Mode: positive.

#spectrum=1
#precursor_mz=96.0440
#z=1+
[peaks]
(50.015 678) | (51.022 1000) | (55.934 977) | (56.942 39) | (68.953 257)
Tentative composition C5H6NO+. Confidence 0.65. It comes off at 26 s.
Annotated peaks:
- m/z 51.022 C4H3+ (CH3NO lost)

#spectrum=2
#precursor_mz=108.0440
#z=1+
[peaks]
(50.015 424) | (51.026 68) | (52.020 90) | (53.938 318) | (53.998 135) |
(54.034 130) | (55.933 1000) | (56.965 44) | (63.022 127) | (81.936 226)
The ion is C6H6NO+. A better scan would help confirm this. Much of the strong signal is not assigned to this ion. It comes off at 27 s.

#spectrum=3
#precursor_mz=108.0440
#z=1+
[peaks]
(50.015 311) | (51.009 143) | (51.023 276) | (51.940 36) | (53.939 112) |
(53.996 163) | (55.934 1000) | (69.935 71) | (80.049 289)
Ion C6H6NO+, likely [M+H]+ of C6H5NO; structure open. A better scan would help confirm this. Confidence 0.79. It comes off at 27 s.
Structure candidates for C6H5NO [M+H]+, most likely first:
- 13% Pyridine-3-carbaldehyde, O=Cc1cccnc1
- 87% other
Annotated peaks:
- m/z 51.023 C4H3+ (C2H3NO lost)
- m/z 53.996 C2NO+ (C4H6 lost)
- m/z 80.049 C5H6N+ (CO lost)

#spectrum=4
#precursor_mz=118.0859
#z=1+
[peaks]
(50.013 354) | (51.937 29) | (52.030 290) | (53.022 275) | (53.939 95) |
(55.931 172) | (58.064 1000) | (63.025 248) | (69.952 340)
Tentative composition C5H12NO2+. Much of the strong signal is not assigned to this ion. It comes off at 28 s.

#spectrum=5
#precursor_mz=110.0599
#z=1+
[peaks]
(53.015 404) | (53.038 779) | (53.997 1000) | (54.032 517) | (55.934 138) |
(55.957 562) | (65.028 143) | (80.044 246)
Tentative composition C6H8NO+. A better scan would help confirm this. Much of the strong signal is not assigned to this ion. It comes off at 29 s.

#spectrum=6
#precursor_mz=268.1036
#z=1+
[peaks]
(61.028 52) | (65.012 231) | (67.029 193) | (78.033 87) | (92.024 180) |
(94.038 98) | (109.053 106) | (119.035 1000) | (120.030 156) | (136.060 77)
[M+H]+ of C10H13N5O4, probably Adenosine, Nc1ncnc2c1ncn2C1OC(CO)C(O)C1O. Class: Purine nucleosides. Confidence 0.76. It comes off at 29 s.
Structure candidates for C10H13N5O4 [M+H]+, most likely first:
- 76% Adenosine, Nc1ncnc2c1ncn2C1OC(CO)C(O)C1O
- 24% other
Annotated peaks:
- m/z 61.028 C2H5O2+
- m/z 65.012 C3HN2+
- m/z 67.029 C3H3N2+
- m/z 78.033 C5H4N+ (C5H10N4O4 lost)
- m/z 92.024 C4H2N3+ (C6H12N2O4 lost)
- m/z 136.060 C4H10NO4+ (C6H4N4 lost)

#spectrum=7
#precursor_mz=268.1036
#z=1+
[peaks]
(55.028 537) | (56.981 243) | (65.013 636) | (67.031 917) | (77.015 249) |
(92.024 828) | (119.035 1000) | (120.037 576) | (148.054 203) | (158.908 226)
Ion C10H14N5O4+, likely [M+H]+ of C10H13N5O4; structure open. A better scan would help confirm this. Confidence 0.76. It comes off at 30 s.
Annotated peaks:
- m/z 55.028 C2H3N2+
- m/z 65.013 C3HN2+
- m/z 92.024 C4H2N3+ (C6H12N2O4 lost)

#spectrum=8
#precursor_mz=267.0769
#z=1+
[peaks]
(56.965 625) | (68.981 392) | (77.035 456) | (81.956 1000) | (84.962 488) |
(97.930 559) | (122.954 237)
Tentative composition C15H11N2O3+. A better scan would help confirm this. Much of the strong signal is not assigned to this ion. It comes off at 32 s.

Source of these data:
Species: Antarctic bacteria
Acquired on: Agilent QTOF
Preparation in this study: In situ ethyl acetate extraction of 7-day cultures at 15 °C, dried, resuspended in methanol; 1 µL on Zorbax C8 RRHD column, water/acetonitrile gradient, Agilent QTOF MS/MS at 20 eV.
Medium: ISP2
Data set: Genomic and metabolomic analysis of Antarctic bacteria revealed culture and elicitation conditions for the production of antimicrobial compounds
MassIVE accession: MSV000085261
